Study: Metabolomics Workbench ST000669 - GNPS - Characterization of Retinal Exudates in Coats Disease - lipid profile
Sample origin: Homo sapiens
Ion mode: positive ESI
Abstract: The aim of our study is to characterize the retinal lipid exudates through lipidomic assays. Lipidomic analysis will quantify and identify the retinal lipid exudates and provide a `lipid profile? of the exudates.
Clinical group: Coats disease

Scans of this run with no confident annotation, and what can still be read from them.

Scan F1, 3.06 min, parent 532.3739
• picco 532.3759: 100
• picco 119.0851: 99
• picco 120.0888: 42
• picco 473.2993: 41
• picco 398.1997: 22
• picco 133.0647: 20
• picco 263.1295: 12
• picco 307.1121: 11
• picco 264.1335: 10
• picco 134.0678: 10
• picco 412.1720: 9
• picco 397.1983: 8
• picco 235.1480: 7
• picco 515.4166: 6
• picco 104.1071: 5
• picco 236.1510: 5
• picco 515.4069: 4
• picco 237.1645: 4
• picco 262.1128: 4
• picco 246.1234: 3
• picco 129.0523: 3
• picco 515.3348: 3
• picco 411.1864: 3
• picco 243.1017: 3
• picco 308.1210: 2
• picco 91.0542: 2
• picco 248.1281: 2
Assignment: Tentatively the lipid LPC O-18:0 (C26H56NO6P, [M+Na]+). This ion alone may not settle the call. Confidence 0.52.
Peaks: m/z 532.3759 C26H56NNaO6P+ (precursor); m/z 473.2993 C23H47NaO6P+ (C3H9N lost); m/z 264.1335 C9H24NNaO4P+; m/z 133.0647 C9H9O+; m/z 119.0851 C9H11+; m/z 104.1071 C5H14NO+

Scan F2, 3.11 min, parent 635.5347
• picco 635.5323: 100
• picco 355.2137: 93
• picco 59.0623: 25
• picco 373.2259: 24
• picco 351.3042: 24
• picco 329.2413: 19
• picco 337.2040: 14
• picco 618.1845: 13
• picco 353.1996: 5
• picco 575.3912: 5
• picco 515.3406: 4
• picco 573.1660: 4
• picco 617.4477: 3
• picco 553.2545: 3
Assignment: Ion formula probably C38H71N2O5+. This ion alone may not settle the call.

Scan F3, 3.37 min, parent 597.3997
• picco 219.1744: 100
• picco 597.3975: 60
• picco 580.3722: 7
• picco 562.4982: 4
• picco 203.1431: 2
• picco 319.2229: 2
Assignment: Ranked ion formulas (unconfirmed): C34H53N4O5+, score 0.37.

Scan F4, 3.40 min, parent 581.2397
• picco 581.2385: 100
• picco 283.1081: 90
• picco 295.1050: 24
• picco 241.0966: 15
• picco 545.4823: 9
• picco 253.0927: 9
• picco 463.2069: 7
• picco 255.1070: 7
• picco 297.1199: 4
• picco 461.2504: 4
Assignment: Ion formula probably C33H33N4O6+. Confidence 0.56.
Peaks: m/z 581.2385 C33H33N4O6+ (precursor); m/z 297.1199 C12H17N4O5+; m/z 283.1081 C16H15N2O3+; m/z 255.1070 C10H15N4O4+; m/z 253.0927 C10H13N4O4+; m/z 241.0966 C14H13N2O2+

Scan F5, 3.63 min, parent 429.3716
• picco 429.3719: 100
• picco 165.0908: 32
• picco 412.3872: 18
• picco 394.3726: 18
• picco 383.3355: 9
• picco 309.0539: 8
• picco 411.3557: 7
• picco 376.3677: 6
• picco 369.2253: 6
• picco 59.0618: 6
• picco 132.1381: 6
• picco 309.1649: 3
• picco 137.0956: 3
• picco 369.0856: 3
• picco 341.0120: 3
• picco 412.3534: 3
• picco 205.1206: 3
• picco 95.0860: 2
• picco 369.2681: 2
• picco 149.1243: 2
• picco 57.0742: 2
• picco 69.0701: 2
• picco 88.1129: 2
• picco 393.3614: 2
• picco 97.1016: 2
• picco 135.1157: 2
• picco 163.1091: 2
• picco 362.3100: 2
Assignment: Ion formula probably C29H49O2+.

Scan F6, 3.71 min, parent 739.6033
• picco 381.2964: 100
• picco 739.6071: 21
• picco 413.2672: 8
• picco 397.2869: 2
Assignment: Ion formula probably C42H84NaO8+. A better scan would help confirm this. Confidence 0.79.
Peaks: m/z 739.6071 C42H84NaO8+ (precursor); m/z 381.2964 C21H42NaO4+

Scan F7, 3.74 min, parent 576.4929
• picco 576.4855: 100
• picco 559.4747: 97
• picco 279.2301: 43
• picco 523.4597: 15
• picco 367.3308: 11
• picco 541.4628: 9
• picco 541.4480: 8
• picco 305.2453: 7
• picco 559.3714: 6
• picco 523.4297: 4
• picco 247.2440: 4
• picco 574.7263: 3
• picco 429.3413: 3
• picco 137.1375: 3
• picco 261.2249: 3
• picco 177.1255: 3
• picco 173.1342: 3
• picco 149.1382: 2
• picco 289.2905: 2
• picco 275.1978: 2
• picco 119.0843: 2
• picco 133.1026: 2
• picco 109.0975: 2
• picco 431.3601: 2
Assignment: Ranked ion formulas (unconfirmed): C36H66NO4+, score 0.12.

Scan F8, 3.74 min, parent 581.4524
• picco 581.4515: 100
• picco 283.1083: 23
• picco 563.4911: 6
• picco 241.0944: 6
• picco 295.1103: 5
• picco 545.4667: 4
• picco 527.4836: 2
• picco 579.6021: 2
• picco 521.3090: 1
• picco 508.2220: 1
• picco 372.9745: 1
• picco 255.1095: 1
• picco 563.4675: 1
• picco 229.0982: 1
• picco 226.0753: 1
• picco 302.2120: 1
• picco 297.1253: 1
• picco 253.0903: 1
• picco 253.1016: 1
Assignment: Ion formula probably C36H62NaO4+. This ion alone may not settle the call.
